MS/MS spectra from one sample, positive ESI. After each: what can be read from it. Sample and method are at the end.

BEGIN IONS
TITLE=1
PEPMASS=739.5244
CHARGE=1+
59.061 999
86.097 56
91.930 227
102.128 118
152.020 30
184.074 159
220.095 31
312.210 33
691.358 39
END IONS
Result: Low-mass fragments fit 102.128 C6H16N+, 86.097 C5H12N+, 59.061 C2H7N2+. It comes off at 10.5 min.

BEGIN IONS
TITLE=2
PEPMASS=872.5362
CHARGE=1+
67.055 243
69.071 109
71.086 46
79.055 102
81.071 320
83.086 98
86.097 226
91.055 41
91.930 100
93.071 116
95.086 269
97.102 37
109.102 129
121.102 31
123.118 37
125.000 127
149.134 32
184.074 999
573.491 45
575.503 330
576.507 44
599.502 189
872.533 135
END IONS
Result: Best ion formula, uncertain: C47H80NNaO10P+. This ion alone may not settle the call. Confidence 0.60. It comes off at 10.5 min.
Annotated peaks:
  67.055 C5H7+
  69.071 C5H9+
  71.086 C5H11+
  79.055 C6H7+
  81.071 C6H9+
  83.086 C6H11+
  86.097 C5H12N+
  91.055 C7H7+
  93.071 C7H9+
  95.086 C7H11+
  109.102 C8H13+

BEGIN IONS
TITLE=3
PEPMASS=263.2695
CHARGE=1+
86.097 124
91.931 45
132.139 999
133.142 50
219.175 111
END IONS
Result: Best ion formula, uncertain: C14H35N2O2+. Confidence 0.78. It comes off at 10.6 min.
Annotated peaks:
  86.097 C5H12N+
  132.139 C7H18NO+

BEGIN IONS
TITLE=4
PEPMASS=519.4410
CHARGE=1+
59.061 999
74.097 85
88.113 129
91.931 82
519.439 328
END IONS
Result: Ion formula C31H60NaO4+; adduct and structure open. This ion alone may not settle the call. Some main peaks are unassigned, so the spectrum may be mixed. It comes off at 10.6 min.

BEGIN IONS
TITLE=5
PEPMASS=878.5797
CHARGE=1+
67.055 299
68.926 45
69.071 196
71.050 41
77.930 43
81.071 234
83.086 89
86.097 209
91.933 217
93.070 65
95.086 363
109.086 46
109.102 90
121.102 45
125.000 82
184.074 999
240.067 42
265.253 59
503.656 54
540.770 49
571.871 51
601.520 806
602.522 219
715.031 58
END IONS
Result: Best ion formula, uncertain: C45H85NO13P+. Confidence 0.58. It comes off at 10.6 min.
Annotated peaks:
  67.055 C5H7+
  69.071 C5H9+
  71.050 C4H7O+
  81.071 C6H9+
  83.086 C6H11+
  93.070 C7H9+
  95.086 C7H11+
  109.102 C8H13+
  121.102 C9H13+
  125.000 C2H6O4P+
  240.067 C14H10NO3+
  265.253 C18H33O+
  601.520 C39H69O4+

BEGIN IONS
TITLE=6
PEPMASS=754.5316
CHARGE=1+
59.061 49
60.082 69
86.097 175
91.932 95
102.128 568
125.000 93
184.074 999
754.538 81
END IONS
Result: Tentatively the lipid PC 34:4 (C42H76NO8P, [M+H]+). Confidence 0.64. It comes off at 10.7 min.
Annotated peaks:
  60.082 C3H10N+
  86.097 C5H12N+
  102.128 C6H16N+
  125.000 C2H6O4P+
  754.538 C42H77NO8P+ precursor

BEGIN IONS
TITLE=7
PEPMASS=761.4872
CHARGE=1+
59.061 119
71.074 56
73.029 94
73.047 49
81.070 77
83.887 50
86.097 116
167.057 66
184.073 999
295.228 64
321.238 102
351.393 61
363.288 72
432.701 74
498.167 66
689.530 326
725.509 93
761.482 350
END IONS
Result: Low-mass fragments fit 86.097 C5H12N+, 81.070 C6H9+, 73.029 C3H5O2+, 59.061 C2H7N2+. It comes off at 10.7 min.

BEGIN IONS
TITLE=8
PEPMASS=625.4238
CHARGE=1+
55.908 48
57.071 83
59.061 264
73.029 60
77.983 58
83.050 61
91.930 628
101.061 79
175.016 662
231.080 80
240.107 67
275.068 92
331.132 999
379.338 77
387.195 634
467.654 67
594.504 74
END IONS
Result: Low-mass fragments fit 73.029 C3H5O2+, 59.061 C2H7N2+, 57.071 C4H9+. It comes off at 10.7 min.

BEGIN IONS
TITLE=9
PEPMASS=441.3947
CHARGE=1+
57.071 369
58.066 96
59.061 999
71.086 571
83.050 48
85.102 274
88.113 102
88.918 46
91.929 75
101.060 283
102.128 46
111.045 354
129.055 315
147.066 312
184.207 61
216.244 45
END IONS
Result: Likely formula C27H52O4 ([M+H]+, ion C27H53O4+). Likely class: Fatty Acyls. Confidence 0.90. It comes off at 10.7 min.
Annotated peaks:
  57.071 C4H9+
  71.086 C5H11+
  83.050 C5H7O+
  85.102 C6H13+
  101.060 C5H9O2+
  111.045 C6H7O2+
  129.055 C6H9O3+
  147.066 C6H11O4+
Ranked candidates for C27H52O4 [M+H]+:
  CCCCCCCCCCCCCOC(=O)CCCCC(=O)OCCCCCCCC (in silico) (0.14)
  none of these (0.86)

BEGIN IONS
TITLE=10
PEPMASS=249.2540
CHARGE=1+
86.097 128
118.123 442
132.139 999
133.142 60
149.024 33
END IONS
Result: Low-mass fragments fit 132.139 C7H18NO+, 118.123 C6H16NO+. It comes off at 10.7 min.

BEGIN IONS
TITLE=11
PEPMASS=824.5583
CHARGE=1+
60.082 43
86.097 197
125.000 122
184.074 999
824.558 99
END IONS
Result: Likely the lipid PC 36:2 (C44H84NO8P, [M+K]+). This ion alone may not settle the call. Confidence 0.73. It comes off at 10.7 min.
Annotated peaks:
  60.082 C3H10N+
  86.097 C5H12N+
  824.558 C44H84KNO8P+ precursor

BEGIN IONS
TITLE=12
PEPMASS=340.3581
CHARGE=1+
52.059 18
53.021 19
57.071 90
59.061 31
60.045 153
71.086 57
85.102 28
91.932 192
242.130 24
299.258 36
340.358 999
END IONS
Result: Likely formula C22H45NO ([M+H]+, ion C22H46NO+). Confidence 0.94. It comes off at 10.8 min.
Annotated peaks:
  57.071 C4H9+
  60.045 C2H6NO+
  71.086 C5H11+
  85.102 C6H13+
  340.358 C22H46NO+ precursor
Ranked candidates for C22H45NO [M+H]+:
  N-icosylacetamide, CCCCCCCCCCCCCCCCCCCCNC(C)=O (0.47)
  Docosanamide, CCCCCCCCCCCCCCCCCCCCCC(N)=O (0.12)
  none of these (0.41)

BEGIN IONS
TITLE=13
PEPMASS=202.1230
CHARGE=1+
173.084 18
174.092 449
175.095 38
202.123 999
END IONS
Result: [M+H]+ of C13H15NO; best candidate, uncertain: 6-ethoxy-2,4-dimethylquinoline, CCOc1ccc2nc(C)cc(C)c2c1. Confidence 0.67. It comes off at 10.8 min.
Annotated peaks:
  174.092 C11H12NO+
  202.123 C13H16NO+ precursor
Ranked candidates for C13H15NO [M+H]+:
  6-ethoxy-2,4-dimethylquinoline, CCOc1ccc2nc(C)cc(C)c2c1 (0.67)
  none of these (0.33)

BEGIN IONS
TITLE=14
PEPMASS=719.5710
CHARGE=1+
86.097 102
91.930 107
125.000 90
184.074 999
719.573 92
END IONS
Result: Likely formula C39H79N2O7P ([M+H]+, ion C39H80N2O7P+). Confidence 0.84. It comes off at 10.8 min.
Annotated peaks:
  86.097 C5H12N+
  719.573 C39H80N2O7P+ precursor

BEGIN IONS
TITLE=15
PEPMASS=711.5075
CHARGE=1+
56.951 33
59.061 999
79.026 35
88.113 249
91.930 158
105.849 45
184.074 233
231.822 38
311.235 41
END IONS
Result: Low-mass fragments fit 88.113 C5H14N+, 59.061 C2H7N2+. It comes off at 10.8 min.

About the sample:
Source: Homo sapiens
Acquired on: Q-Exactive
Preparation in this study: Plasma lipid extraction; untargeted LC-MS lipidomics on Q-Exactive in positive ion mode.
Method: positive mode LC-MS, Q-Exactive
Material: plasma
Clinical group: normal control
Dataset: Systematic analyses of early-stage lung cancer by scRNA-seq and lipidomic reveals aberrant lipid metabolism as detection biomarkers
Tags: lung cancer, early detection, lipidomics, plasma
